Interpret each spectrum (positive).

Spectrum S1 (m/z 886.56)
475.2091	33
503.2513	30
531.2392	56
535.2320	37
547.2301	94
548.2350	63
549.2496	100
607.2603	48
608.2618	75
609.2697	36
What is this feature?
Formula: undetermined. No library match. RT 649 s.

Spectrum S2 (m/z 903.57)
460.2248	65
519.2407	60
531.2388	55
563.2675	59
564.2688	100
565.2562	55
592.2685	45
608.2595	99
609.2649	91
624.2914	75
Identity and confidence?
Formula: undetermined. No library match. RT 650 s.

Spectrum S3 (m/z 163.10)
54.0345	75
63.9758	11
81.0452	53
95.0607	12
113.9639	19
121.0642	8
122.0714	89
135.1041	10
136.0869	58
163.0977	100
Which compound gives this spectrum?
By mass alone: 95.0607 C5H7N2+, 81.0452 C4H5N2+, 54.0345 C3H4N+. Formula: undetermined. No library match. RT 651 s.

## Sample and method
Organism: Euphorbiaceae
Instrument: Q-Exactive Plus
Preparation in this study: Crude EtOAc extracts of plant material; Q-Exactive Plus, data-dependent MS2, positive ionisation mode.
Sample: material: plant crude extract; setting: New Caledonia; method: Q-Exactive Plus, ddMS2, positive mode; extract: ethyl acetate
Dataset: New Caledonian Euphorbiaceae part1
Accession: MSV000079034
